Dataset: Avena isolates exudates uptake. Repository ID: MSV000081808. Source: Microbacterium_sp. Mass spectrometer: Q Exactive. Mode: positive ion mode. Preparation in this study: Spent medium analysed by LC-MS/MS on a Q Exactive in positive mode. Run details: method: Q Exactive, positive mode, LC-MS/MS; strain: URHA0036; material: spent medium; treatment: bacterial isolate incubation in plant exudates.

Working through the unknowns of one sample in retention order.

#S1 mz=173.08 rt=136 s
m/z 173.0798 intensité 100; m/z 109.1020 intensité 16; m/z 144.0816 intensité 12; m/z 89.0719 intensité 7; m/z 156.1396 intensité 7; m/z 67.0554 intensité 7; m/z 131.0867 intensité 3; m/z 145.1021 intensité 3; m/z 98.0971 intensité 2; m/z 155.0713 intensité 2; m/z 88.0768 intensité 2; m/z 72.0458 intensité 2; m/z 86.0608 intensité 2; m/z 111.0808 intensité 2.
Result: By mass alone: 155.0713 C8H11O3+, 111.0808 C7H11O+.

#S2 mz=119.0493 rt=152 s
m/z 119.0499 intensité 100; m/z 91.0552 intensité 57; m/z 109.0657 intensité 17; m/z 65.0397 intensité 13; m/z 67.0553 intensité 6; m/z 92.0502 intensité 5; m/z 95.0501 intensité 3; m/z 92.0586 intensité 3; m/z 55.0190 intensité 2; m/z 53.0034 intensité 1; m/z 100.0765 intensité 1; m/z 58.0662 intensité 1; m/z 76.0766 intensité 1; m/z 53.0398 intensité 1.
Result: By mass alone: 95.0501 C6H7O+, 91.0552 C7H7+.

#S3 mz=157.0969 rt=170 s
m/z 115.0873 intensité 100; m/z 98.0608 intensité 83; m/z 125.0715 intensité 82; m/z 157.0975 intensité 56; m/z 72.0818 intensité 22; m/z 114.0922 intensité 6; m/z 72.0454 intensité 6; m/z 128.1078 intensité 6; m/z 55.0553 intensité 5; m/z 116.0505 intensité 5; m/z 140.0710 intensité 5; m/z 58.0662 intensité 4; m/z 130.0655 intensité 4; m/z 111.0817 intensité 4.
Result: By mass alone: 125.0715 C6H9N2O+, 115.0873 C5H11N2O+, 114.0922 C6H12NO+, 98.0608 C5H8NO+, 72.0818 C4H10N+, 72.0454 C3H6NO+.

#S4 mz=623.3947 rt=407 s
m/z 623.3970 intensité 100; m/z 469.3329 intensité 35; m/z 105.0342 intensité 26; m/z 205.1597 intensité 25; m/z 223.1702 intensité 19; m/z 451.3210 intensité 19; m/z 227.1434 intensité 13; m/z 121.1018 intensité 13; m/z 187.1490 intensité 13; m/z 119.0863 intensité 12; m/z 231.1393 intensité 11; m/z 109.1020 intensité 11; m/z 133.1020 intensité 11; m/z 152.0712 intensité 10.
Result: By mass alone: 152.0712 C8H10NO2+, 133.1020 C10H13+, 121.1018 C9H13+, 119.0863 C9H11+, 109.1020 C8H13+.

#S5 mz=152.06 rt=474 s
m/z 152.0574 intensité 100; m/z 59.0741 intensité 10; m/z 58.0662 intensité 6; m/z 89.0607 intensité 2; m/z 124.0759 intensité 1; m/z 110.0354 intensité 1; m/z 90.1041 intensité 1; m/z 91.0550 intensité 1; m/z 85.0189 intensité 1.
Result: By mass alone: 91.0550 C7H7+, 89.0607 C4H9O2+.

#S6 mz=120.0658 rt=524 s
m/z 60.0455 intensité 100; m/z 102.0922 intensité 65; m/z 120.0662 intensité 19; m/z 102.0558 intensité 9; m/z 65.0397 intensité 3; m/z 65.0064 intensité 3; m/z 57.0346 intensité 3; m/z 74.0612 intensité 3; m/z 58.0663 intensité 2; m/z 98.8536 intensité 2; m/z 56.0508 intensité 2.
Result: By mass alone: 102.0558 C4H8NO2+.

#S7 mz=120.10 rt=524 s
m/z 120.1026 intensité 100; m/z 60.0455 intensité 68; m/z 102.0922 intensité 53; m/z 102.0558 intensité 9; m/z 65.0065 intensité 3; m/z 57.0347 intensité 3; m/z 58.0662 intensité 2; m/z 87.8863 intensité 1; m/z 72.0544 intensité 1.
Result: No confident match or formula.

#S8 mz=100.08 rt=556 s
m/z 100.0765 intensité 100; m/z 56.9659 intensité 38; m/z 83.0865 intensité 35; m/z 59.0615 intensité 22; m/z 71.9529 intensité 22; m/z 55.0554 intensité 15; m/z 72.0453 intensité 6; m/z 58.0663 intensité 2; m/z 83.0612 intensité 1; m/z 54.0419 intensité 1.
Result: No confident match or formula.

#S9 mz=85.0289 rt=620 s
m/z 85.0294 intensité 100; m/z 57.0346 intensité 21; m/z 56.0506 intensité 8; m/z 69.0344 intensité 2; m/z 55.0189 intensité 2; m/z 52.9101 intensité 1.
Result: By mass alone: 69.0344 C4H5O+.

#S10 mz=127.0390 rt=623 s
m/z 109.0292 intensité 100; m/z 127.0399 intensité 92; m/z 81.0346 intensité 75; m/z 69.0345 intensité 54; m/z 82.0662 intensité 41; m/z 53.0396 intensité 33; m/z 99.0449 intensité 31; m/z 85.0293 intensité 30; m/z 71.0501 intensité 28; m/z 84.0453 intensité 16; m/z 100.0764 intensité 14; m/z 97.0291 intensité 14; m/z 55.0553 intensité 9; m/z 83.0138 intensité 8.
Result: By mass alone: 109.0292 C6H5O2+, 99.0449 C5H7O2+, 97.0291 C5H5O2+, 85.0293 C4H5O2+, 83.0138 C4H3O2+, 81.0346 C5H5O+, 71.0501 C4H7O+, 69.0345 C4H5O+.

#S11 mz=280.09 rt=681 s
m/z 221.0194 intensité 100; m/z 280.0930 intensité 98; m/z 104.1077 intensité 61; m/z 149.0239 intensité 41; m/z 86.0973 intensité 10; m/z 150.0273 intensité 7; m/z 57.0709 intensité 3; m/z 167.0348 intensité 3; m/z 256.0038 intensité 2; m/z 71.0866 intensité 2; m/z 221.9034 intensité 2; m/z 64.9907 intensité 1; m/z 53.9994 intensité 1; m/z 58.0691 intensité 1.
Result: By mass alone: 86.0973 C5H12N+.

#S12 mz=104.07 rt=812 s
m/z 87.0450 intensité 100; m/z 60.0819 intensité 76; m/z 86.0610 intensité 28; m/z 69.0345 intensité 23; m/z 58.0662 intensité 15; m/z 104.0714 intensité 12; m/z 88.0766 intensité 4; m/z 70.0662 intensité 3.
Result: By mass alone: 87.0450 C4H7O2+, 86.0610 C4H8NO+.

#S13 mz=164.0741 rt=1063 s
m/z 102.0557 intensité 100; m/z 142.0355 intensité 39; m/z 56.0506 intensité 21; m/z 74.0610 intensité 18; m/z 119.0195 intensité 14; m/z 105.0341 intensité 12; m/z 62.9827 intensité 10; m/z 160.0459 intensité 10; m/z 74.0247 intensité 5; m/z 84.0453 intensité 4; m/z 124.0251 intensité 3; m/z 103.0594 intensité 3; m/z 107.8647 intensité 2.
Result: By mass alone: 102.0557 C4H8NO2+, 74.0610 C3H8NO+.

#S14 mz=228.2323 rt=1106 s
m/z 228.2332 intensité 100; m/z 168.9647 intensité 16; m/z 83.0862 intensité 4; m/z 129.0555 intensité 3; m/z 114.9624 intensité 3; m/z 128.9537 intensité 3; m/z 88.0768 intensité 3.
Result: By mass alone: 88.0768 C4H10NO+, 83.0862 C6H11+.

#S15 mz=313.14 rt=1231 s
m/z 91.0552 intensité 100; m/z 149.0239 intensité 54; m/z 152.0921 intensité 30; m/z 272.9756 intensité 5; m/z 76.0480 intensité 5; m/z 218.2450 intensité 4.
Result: By mass alone: 91.0552 C7H7+.

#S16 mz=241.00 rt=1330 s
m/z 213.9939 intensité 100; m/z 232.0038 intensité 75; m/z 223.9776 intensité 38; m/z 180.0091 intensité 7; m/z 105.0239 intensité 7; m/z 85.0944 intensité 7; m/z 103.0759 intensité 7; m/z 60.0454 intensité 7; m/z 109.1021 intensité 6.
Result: No confident match or formula.

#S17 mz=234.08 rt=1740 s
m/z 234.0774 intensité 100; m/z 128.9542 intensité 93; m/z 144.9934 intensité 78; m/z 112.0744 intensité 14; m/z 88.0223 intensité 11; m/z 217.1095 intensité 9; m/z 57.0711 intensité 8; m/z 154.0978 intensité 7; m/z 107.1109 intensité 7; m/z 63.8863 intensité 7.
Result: By mass alone: 154.0978 C7H12N3O+.

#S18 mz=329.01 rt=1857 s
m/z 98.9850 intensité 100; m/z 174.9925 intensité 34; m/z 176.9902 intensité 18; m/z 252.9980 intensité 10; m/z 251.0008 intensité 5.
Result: Unassigned.

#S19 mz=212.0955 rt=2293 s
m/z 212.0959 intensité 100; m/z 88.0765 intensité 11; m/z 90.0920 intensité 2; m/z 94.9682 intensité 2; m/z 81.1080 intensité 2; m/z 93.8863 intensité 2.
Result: By mass alone: 90.0920 C4H12NO+, 88.0765 C4H10NO+.

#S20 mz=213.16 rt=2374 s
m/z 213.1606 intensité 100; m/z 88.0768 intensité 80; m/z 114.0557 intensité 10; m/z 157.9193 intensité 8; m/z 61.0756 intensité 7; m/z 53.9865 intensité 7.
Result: By mass alone: 114.0557 C5H8NO2+, 88.0768 C4H10NO+, 61.0756 C2H9N2+.
